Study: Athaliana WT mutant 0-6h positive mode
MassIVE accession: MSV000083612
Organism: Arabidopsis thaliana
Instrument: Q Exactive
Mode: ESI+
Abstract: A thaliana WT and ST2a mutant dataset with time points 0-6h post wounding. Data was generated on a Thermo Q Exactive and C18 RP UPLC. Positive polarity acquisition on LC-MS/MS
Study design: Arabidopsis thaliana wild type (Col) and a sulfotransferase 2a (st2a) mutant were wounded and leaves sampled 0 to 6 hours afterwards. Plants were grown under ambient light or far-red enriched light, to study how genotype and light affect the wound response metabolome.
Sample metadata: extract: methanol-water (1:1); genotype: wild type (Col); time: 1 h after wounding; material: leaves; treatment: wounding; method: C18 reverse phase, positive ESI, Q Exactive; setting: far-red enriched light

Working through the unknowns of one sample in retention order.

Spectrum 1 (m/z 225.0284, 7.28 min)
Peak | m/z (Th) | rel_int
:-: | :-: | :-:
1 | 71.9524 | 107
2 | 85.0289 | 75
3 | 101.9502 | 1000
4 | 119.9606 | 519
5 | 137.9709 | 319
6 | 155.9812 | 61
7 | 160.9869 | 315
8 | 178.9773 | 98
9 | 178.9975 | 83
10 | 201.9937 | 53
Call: Reads as inorganic or metal-containing ion.

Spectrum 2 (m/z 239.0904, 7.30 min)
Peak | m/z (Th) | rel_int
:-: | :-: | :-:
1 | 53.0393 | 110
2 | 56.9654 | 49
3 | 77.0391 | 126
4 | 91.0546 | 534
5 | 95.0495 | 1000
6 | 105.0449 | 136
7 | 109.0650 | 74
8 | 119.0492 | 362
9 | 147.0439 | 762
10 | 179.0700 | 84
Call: C12H15O5+; most likely C12H14O5 as [M+H]+. No structure assigned.
Fragment ions: 53.0393: C4H5+ | 77.0391: C6H5+ | 91.0546: C7H7+ | 95.0495: C6H7O+ | 109.0650: C7H9O+ | 119.0492: C8H7O+ | 147.0439: C9H7O2+ (loss of C3H8O3) | 179.0700: C10H11O3+ (loss of C2H4O2)
Structure candidates for C12H14O5 [M+H]+, most likely first: 0.05 C=C1C(=C)C2OC1C(C(=O)OC)C2C(=O)OC | 0.03 dimethyl 2-benzyl-2-hydroxypropanedioate, COC(=O)C(O)(Cc1ccccc1)C(=O)OC | 0.03 COC(=O)C1C2C=CC(C2C=O)C1C(=O)OC | 0.89 other

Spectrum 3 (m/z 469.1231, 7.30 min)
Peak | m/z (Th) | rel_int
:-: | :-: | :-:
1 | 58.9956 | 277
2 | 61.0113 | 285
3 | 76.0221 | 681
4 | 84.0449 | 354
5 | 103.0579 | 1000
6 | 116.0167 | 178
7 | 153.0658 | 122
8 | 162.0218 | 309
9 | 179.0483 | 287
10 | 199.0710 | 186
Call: Best ion formula, uncertain: C16H29N4O6S3+. Class: Carboxylic acids and derivatives.
Fragment ions: 58.9956: C2H3S+ | 61.0113: C2H5S+ | 76.0221: C2H6NS+ | 84.0449: C4H6NO+ | 103.0579: C5H11S+ | 116.0167: C4H6NOS+ | 153.0658: C7H9N2O2+ | 162.0218: C5H8NO3S+ | 199.0710: C8H11N2O4+

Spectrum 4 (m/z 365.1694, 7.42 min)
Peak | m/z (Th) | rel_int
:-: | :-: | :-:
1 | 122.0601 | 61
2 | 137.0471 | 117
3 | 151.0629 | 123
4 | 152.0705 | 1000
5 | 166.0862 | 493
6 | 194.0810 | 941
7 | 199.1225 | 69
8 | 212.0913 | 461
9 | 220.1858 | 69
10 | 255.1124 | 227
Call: Tentative formulas, best first: C18H25N2O6+ (81% of fragment height). The first would be C18H24N2O6 as [M+H]+. Assuming C18H25N2O6+: main product ions: 255.1124 C15H15N2O2+, 212.0913 C10H14NO4+, 199.1225 C13H15N2+, 194.0810 C10H12NO3+, 166.0862 C9H12NO2+, 152.0705 C8H10NO2+, 122.0601 C7H8NO+. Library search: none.

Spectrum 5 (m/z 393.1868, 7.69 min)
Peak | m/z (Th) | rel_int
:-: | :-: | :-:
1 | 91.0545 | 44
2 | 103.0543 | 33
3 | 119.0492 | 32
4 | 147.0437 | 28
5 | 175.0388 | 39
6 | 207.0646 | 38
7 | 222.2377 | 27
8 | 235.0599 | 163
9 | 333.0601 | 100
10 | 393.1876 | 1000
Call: Fragments with one fitting formula: 103.0543 C8H7+, 91.0545 C7H7+. Commonly read as 91.0545 (benzyl or tropylium), though other structures fit. No confident formula. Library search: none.

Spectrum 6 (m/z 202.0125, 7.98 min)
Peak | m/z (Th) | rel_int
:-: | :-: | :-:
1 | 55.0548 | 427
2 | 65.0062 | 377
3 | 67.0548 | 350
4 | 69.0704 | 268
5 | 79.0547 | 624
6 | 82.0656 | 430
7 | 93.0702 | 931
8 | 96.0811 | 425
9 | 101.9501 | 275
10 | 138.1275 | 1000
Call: No confident formula. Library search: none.

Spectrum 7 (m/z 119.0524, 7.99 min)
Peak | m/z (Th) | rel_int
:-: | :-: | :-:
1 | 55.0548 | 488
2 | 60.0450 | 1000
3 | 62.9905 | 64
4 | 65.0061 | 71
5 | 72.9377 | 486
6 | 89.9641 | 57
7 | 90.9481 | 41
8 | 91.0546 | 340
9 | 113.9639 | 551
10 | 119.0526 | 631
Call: Best ion formula, uncertain: C5H11OS+. May be an in-source fragment. Some main peaks are unassigned, so the spectrum may be mixed.

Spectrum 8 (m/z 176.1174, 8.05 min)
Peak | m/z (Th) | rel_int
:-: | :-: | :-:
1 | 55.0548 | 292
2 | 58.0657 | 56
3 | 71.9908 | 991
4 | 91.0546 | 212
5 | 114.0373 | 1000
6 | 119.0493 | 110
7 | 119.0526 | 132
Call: Fragments with one fitting formula: 91.0546 C7H7+, 58.0657 C3H8N+, 55.0548 C4H7+. Commonly read as 91.0546 (benzyl or tropylium), though other structures fit. No confident formula. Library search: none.

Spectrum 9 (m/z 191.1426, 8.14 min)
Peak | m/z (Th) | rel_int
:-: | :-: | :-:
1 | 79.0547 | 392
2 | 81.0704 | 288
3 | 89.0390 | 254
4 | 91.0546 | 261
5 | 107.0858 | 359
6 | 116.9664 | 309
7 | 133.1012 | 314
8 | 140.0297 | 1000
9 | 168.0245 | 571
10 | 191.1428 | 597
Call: Ion formula C13H19O+; adduct and structure open.
Fragment ions: 79.0547: C6H7+ | 81.0704: C6H9+ | 89.0390: C7H5+ | 91.0546: C7H7+ | 107.0858: C8H11+ (loss of C5H8O) | 133.1012: C10H13+ (loss of C3H6O) | 191.1428: C13H19O+ (precursor)

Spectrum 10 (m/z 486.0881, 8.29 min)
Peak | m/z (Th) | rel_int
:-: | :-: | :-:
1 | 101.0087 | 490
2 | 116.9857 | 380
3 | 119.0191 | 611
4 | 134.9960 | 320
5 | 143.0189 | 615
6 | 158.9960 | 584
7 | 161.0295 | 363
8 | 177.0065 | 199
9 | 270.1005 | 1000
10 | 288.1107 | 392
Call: No confident formula. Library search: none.

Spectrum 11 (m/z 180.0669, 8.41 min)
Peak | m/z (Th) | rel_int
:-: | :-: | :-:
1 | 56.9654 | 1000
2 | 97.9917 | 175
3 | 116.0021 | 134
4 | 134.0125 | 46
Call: Reads as calcium adduct ion (CaC6H15NONa+).

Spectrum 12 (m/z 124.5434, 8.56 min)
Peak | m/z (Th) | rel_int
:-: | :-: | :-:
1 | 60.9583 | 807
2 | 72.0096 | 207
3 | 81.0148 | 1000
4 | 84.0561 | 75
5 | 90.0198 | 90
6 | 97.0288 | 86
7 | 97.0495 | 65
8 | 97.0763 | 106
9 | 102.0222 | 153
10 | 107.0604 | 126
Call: No confident formula. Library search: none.

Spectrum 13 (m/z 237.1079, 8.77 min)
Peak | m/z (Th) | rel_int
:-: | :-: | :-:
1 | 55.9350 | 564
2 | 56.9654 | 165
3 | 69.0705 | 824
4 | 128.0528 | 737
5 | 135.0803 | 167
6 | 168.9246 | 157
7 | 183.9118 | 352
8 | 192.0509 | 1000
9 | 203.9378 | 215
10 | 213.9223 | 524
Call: Neutral losses: C2H7N to 192.0509. Fragments with one fitting formula: 69.0705 C5H9+. Tentative formulas, best first: C9H21N2OS2+ (35% of fragment height). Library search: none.

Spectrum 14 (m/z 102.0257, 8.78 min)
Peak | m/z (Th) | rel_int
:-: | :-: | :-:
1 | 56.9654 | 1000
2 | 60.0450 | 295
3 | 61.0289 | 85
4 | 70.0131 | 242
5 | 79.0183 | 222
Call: No confident formula. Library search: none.

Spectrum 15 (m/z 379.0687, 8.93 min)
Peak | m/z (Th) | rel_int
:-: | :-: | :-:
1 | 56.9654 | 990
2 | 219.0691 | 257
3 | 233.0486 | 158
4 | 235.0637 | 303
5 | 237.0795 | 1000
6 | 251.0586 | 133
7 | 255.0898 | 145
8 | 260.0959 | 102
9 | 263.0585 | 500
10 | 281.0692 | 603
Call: Reads as calcium adduct ion (CaC16H19O8+).

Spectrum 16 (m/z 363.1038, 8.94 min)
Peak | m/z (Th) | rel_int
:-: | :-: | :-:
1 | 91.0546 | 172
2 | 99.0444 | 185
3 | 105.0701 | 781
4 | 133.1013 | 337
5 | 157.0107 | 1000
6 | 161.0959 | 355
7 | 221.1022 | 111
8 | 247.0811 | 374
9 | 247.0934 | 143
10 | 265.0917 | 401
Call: Fragments with one fitting formula: 133.1013 C10H13+, 105.0701 C8H9+, 99.0444 C5H7O2+, 91.0546 C7H7+. Commonly read as 91.0546 (benzyl or tropylium), though other structures fit. Tentative formulas, best first: C16H20NaO8+ (89% of fragment height). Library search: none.

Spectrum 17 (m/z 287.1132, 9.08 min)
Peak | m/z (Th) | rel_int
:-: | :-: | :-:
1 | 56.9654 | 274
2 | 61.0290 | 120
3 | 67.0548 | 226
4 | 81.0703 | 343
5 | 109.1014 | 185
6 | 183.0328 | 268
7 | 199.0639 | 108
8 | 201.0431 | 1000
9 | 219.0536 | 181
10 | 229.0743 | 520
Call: Best ion formula, uncertain: C14H15N4O3+.
Fragment ions: 61.0290: C2H5O2+ | 67.0548: C5H7+ | 81.0703: C6H9+ | 199.0639: C12H9NO2+• | 201.0431: C11H7NO3+• | 229.0743: C13H11NO3+•

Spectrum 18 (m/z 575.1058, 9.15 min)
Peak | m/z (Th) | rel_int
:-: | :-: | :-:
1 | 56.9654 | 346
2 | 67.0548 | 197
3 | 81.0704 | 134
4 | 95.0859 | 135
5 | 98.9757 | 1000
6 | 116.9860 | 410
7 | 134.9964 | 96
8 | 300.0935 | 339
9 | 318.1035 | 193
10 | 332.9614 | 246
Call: Fragments with one fitting formula: 95.0859 C7H11+, 81.0704 C6H9+, 67.0548 C5H7+. No confident formula. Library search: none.

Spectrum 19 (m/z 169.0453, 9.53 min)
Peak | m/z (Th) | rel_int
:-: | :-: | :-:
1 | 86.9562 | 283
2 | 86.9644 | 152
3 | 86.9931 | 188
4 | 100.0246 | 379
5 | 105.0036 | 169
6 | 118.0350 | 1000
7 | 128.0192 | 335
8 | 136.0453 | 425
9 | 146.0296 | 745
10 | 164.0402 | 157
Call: Reads as magnesium adduct ion (MgC5H9N2O3+). A better scan would help confirm this.

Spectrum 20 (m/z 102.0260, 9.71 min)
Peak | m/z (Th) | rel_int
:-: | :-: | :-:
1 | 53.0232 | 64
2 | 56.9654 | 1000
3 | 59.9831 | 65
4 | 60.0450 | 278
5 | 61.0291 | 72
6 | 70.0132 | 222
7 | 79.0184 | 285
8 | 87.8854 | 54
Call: No confident formula. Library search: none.

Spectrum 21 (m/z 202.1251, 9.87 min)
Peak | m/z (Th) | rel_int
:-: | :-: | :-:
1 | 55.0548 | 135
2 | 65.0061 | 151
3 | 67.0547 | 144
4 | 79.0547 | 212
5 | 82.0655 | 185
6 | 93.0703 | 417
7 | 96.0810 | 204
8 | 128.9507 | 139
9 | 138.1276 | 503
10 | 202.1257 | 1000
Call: [M+H]+ of C10H19NOS; best candidate, uncertain: 9-methanesulfinylnonanenitrile, C[S+]([O-])CCCCCCCCC#N. Class: Sulfoxides.
Fragment ions: 55.0548: C4H7+ | 65.0061: CH5OS+ | 67.0547: C5H7+ | 79.0547: C6H7+ | 82.0655: C5H8N+ | 93.0703: C7H9+ | 96.0810: C6H10N+ | 138.1276: C9H16N+ (loss of CH4OS) | 202.1257: C10H20NOS+ (precursor)
Structure candidates for C10H19NOS [M+H]+, most likely first: 0.66 9-methanesulfinylnonanenitrile, C[S+]([O-])CCCCCCCCC#N | 0.34 other

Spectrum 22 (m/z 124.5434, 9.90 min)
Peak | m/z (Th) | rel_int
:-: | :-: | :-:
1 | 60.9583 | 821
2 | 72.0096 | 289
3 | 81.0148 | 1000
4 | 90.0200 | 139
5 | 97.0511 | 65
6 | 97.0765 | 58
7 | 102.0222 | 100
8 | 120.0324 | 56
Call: No confident formula. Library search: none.

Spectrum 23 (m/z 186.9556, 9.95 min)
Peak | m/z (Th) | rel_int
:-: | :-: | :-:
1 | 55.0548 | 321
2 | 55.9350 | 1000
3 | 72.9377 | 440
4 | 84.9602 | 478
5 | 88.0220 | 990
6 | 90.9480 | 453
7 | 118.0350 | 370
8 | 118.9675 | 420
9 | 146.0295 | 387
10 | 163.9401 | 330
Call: Reads as inorganic or metal-containing ion.

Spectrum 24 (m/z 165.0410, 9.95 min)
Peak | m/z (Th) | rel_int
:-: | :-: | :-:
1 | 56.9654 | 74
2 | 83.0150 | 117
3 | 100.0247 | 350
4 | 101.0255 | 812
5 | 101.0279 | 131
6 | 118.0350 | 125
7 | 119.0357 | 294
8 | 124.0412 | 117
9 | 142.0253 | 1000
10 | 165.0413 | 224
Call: Neutral losses: CH2O2 to 119.0357, CH2O2 + H2O to 101.0255. No confident formula. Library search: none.

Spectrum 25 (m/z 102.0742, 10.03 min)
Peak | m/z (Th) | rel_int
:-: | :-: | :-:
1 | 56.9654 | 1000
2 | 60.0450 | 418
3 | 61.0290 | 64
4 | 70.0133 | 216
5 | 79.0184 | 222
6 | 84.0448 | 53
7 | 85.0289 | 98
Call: No confident formula. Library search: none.

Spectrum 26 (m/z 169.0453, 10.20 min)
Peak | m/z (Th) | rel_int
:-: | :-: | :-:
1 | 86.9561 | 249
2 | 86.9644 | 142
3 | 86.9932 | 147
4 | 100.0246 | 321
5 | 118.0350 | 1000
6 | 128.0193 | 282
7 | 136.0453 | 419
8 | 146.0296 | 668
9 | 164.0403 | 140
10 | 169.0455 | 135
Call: No confident formula. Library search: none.

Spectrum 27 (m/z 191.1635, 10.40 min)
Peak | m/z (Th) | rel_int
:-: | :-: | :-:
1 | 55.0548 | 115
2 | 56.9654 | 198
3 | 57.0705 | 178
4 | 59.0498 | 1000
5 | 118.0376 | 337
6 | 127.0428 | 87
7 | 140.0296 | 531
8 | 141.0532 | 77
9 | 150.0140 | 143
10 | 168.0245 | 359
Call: C10H23O3+; most likely C10H22O3 as [M+H]+. No structure assigned. Some main peaks are unassigned, so the spectrum may be mixed.

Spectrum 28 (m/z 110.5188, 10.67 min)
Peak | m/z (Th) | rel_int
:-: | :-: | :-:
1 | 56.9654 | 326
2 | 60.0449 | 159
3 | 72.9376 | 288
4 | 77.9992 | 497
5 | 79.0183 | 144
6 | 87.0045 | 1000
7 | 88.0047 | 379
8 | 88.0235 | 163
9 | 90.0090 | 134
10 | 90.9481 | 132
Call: No confident formula. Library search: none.

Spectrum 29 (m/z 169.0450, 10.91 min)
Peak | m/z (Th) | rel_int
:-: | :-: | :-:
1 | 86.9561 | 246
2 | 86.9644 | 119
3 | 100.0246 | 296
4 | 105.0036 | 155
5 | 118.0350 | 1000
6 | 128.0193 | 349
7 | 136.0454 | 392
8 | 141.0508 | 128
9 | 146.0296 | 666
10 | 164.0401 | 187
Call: Neutral losses: CO to 141.0508. No confident formula. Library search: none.

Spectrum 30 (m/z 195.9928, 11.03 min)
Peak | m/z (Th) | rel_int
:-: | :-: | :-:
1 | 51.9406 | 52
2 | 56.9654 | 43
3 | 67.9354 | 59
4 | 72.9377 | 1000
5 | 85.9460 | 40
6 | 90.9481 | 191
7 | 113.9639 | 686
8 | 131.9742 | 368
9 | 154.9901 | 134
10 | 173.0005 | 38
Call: Reads as inorganic or metal-containing ion.
